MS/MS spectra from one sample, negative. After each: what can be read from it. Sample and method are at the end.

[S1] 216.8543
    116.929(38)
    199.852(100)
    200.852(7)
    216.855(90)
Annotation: Reads as inorganic or metal-containing ion. RT = 6.8 min Energy setting: 30.

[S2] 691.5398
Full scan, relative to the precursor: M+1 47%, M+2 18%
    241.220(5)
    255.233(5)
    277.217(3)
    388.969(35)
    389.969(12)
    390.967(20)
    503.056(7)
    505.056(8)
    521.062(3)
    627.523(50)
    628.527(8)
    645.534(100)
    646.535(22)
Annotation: Reads as inorganic or metal-containing ion. RT = 6.7 min Energy setting: 30.

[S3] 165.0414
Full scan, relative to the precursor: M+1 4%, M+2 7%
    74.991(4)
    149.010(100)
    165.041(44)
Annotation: Formula candidates: C6H13OS2- (83% of fragment height). Top candidate: [M-H]- of C6H14OS2. Under C6H13OS2-: main product ions: 149.010 C5H9OS2-, 74.991 C2H3OS-. RT = 6.7 min Energy setting: 30.

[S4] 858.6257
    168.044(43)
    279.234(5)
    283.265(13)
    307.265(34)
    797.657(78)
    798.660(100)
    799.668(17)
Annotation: Best ion formula, uncertain: C47H89NO10P-. The spectrum may be mixed. RT = 6.7 min Energy setting: 30.

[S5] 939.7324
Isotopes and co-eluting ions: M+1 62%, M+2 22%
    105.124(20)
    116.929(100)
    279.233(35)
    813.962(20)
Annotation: Best ion formula, uncertain: C58H99O9-. RT = 6.8 min Energy setting: 30.

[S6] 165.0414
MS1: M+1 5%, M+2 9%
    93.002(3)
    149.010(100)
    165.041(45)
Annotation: Formula candidates: C6H13OS2- (78% of fragment height). Top candidate: [M-H]- of C6H14OS2. RT = 6.8 min Energy setting: 30.

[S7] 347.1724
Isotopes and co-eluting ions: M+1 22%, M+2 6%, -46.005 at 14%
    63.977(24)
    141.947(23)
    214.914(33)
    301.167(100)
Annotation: Best ion formula, uncertain: C16H27O8-. RT = 6.8 min Energy setting: 30.
Peak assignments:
301.167 C15H25O6-

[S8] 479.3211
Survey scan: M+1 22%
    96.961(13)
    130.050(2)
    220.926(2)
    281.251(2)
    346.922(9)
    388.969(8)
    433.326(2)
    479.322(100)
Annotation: C28H47O4S-; most likely C28H48O4S as [M-H]-. No structure assigned. RT = 6.8 min Energy setting: 30.

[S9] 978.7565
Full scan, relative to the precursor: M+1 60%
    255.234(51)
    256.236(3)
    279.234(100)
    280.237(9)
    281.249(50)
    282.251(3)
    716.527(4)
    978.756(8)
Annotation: C57H105NO9P-; most likely C57H106NO9P as [M-H]-. No structure assigned. RT = 6.8 min Energy setting: 30.
Peak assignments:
255.234 C16H31O2-
279.234 C18H31O2-
281.249 C18H33O2-
978.756 C57H105NO9P- (precursor)
Structure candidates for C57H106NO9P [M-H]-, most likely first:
19% CCCCCC=CCC=CCCCCCCCC(=O)OC(COC(=O)CCCCCCCCCCCCCCC)COP(=O)(O)OCCNC(=O)CCCCCCCCCC=CCCCCCC
81% not listed

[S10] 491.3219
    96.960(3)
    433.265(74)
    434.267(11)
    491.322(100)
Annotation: Best ion formula, uncertain: C29H47O4S-. Another ion of the same compound would help confirm this. The spectrum may be mixed. RT = 6.8 min Energy setting: 30.

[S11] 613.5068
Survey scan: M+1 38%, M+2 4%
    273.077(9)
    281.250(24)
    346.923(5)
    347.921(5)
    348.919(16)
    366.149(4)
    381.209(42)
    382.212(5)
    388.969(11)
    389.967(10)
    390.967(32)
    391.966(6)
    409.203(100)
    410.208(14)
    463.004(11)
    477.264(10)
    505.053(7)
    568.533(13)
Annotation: Best ion formula, uncertain: C36H69O7-. This scan alone may not settle the call. RT = 6.8 min Energy setting: 30.

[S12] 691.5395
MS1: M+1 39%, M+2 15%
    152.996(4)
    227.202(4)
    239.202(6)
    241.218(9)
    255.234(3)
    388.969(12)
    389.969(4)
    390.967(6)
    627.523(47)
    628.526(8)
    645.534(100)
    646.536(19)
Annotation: Reads as inorganic or metal-containing ion. RT = 6.8 min Energy setting: 30.

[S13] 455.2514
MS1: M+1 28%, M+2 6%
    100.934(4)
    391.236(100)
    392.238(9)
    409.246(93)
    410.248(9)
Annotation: Precursor loses CH2O2 to 409.246, CH2O2 + H2O to 391.236. RT = 6.9 min Energy setting: 30.

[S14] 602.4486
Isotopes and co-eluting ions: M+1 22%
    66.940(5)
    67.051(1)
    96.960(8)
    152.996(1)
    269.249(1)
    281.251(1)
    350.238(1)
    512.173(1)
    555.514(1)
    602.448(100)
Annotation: Best ion formula, uncertain: C33H64NO6S-. RT = 6.8 min Energy setting: 30.
Peak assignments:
96.960 HO4S-
269.249 C17H33O2-
281.251 C18H33O2-
350.238 C17H36NO4S-
602.448 C33H64NO6S- (precursor)
Structure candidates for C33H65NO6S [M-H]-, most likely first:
12% CCCCCCCCCCCC=CC(O)C(CS(=O)(=O)O)NC(=O)C(O)CCCCCCCCCCCCCCC
3% CCCCCCCCCCCCCCCCC=CC(O)C(CS(=O)(=O)O)NC(=O)C(O)CCCCCCCCCC
3% CCCCCCCCCCC=CC(O)C(CS(=O)(=O)O)NC(=O)C(O)CCCCCCCCCCCCCCCC
82% not listed

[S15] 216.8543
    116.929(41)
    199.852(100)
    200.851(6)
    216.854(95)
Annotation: Reads as inorganic or metal-containing ion. RT = 6.9 min Energy setting: 30.

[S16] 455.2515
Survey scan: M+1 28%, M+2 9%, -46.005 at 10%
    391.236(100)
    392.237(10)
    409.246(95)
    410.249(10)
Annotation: Precursor loses CH2O2 to 409.246, CH2O2 + H2O to 391.236. RT = 6.7 min Energy setting: 30.

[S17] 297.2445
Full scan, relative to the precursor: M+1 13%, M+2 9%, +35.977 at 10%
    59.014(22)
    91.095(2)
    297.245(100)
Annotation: C18H33O3-; most likely C18H34O3 as [M-H]-. No structure assigned. This scan alone may not settle the call. RT = 6.8 min Energy setting: 30.
Peak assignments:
59.014 C2H3O2-
297.245 C18H33O3- (precursor)

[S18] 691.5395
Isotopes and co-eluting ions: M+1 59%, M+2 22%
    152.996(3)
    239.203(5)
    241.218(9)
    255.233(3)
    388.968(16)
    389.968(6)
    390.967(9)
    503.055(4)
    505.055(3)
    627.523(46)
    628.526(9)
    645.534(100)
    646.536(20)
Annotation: Reads as inorganic or metal-containing ion. RT = 6.7 min Energy setting: 30.

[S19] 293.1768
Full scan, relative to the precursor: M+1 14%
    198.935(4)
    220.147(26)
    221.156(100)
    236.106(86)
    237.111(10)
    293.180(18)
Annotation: Tentatively CC(C)(C)C1=CC(O)(CCC(=O)O)C=C(C(C)(C)C)C1=O or a related isomer (C17H26O4, [M-H]-). RT = 6.7 min Energy setting: 30.
Peak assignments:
220.147 C14H20O2-•
221.156 C14H21O2-
236.106 C13H16O4-•
Structure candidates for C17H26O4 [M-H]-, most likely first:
40% CC(C)(C)C1=CC(O)(CCC(=O)O)C=C(C(C)(C)C)C1=O
10% 2-(3,5-ditert-butyl-4-hydroxyphenoxy)propanoic acid, CC(Oc1cc(C(C)(C)C)c(O)c(C(C)(C)C)c1)C(=O)O
50% not listed

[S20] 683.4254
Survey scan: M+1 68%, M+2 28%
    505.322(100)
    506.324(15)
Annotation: Formula candidates: C34H59N4O10- (83% of fragment height). RT = 6.8 min Energy setting: 30.

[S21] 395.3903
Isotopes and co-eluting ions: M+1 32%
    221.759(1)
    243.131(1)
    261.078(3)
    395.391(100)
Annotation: Composition C26H51O2-; not identified further. RT = 6.7 min Energy setting: 30.

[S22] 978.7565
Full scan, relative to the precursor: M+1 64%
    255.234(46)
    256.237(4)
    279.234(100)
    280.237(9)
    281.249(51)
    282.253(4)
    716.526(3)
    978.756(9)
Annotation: C57H105NO9P-; most likely C57H106NO9P as [M-H]-. No structure assigned. RT = 6.8 min Energy setting: 30.
Peak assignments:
255.234 C16H31O2-
279.234 C18H31O2-
281.249 C18H33O2-
978.756 C57H105NO9P- (precursor)
Structure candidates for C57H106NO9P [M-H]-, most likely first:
19% CCCCCC=CCC=CCCCCCCCC(=O)OC(COC(=O)CCCCCCCCCCCCCCC)COP(=O)(O)OCCNC(=O)CCCCCCCCCC=CCCCCCC
81% not listed

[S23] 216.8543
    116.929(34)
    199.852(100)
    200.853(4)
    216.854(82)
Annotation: Reads as inorganic or metal-containing ion. RT = 6.7 min Energy setting: 30.

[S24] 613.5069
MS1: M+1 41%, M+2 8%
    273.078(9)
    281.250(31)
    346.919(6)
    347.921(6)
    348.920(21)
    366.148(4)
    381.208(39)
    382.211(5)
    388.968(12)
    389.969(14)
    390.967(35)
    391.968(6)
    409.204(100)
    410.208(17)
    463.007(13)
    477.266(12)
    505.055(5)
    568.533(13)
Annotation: Best ion formula, uncertain: C36H69O7-. This scan alone may not settle the call. RT = 6.8 min Energy setting: 30.

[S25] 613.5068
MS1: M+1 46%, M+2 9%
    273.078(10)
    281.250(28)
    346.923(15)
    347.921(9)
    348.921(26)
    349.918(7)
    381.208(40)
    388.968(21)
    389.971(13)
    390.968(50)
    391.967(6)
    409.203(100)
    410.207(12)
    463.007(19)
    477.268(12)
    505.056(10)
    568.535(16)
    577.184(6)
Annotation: Best ion formula, uncertain: C36H69O7-. This scan alone may not settle the call. RT = 6.7 min Energy setting: 30.

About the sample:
Acquired on: Thermo Orbitrap Exploris 120
Group: thermophile
Material: sterilized milk culture
Treatment: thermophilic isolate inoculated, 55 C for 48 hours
Strain: isolate FR1
Method: negative ion mode
Run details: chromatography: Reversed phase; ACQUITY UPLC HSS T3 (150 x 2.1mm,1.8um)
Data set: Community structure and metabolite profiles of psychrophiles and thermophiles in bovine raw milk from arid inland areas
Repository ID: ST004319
